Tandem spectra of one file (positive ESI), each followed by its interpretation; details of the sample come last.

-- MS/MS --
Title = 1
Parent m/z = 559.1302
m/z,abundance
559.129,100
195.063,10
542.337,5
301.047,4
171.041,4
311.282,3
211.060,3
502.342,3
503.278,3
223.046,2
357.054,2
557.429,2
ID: Tentative composition C26H25ClN6NaO3S+. A better scan would help confirm this. Estimated probability 0.69. Eluted at 373 s.
Annotated peaks: 559.129 C26H25ClN6NaO3S+ precursor | 223.046 C6H9ClN6Na+
Ranked candidates for C26H25ClN6O3S [M+Na]+: N#CCCN(C1CCCC1)S(=O)(=O)c1ccc(Nc2ncc3c(n2)-c2ccc(Cl)cc2NC(=O)C3)cc1 0.08 | [C-]#[N+]CCN(C1CCCC1)S(=O)(=O)c1ccc(Nc2ncc3c(n2)-c2ccc(Cl)cc2NC(=O)C3)cc1 0.03 | not listed 0.89

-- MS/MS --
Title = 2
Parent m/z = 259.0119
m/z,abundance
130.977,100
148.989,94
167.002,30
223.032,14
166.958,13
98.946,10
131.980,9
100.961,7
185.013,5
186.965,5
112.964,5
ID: Likely inorganic or metal-containing ion. A better scan would help confirm this. Estimated probability 0.54. Eluted at 259 s.

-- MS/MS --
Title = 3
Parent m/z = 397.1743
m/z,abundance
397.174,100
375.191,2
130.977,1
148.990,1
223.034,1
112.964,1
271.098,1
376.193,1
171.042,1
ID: Tentative composition C20H26N2NaO5+. A better scan would help confirm this. Eluted at 278 s.

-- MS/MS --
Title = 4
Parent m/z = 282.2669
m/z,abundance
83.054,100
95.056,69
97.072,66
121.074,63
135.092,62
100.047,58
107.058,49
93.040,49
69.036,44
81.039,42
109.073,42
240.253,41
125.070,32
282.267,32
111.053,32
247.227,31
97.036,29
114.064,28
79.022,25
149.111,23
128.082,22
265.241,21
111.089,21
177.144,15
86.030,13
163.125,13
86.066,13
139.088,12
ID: Precursor loses NH3 to 265.241. Eluted at 360 s.

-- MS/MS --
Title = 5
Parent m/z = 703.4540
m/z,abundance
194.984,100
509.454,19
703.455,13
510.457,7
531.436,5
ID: Tentative composition C35H69NaO10P+. Eluted at 425 s.
Annotated peaks: 703.455 C35H69NaO10P+ precursor | 509.454 C30H62NaO4+ (loss of C5H7O6P)

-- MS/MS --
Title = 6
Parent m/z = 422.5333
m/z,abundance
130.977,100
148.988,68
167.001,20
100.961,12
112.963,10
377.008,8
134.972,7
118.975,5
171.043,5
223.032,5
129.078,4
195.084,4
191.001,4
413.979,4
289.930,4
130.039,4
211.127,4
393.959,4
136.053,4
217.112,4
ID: Likely inorganic or metal-containing ion. Estimated probability 0.80. Eluted at 245 s.

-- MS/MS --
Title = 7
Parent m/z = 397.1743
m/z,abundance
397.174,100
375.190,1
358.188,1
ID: Tentative composition C20H26N2NaO5+. A better scan would help confirm this. Eluted at 277 s.

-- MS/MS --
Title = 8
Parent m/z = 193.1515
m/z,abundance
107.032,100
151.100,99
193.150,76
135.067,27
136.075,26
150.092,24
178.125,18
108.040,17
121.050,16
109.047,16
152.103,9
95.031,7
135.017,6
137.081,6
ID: No confident match or formula. Eluted at 284 s.

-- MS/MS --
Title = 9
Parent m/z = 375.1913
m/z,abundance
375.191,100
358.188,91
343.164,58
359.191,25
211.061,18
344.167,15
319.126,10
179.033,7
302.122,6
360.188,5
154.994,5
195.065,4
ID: Tentative composition C20H27N2O5+. This ion alone may not settle the call. Eluted at 275 s.

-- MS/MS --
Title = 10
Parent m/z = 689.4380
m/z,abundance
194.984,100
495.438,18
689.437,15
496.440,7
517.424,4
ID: Tentative composition C34H67NaO10P+. Eluted at 366 s.
Annotated peaks: 689.437 C34H67NaO10P+ precursor | 495.438 C29H60NaO4+ (loss of C5H7O6P)

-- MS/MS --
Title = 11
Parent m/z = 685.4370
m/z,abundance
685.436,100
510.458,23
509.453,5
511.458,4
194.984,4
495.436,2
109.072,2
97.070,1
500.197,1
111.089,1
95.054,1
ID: The ion is C42H63NaO4P+. This ion alone may not settle the call. Eluted at 422 s.

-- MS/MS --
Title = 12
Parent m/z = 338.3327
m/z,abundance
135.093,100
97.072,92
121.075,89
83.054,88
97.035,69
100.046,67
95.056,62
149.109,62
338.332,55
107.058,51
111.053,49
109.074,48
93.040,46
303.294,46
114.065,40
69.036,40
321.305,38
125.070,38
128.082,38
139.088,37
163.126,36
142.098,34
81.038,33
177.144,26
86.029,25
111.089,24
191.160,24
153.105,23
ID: Precursor loses NH3 to 321.305, H2O + NH3 to 303.294. Fragments with one fitting formula: 128.082 C5H10N3O+. Eluted at 410 s.

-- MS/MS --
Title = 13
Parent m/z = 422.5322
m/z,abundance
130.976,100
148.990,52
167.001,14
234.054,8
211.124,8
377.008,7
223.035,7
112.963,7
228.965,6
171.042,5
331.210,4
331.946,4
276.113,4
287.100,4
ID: Likely inorganic or metal-containing ion. Estimated probability 0.80. Eluted at 290 s.

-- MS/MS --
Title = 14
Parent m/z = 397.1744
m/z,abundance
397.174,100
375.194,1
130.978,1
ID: Tentative composition C20H26N2NaO5+. A better scan would help confirm this. Eluted at 275 s.

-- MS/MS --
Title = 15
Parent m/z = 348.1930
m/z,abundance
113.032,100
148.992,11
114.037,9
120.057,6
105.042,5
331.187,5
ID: Tentative composition C18H26N3O4+. This ion alone may not settle the call. Some main peaks are unassigned, so the spectrum may be mixed. Eluted at 253 s.

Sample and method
Source given for the study: Skin microbe isolates
MS platform: impact HD
Run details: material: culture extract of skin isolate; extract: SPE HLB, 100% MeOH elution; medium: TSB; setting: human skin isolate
Title: Human Skin Microbiome Isolates
Repository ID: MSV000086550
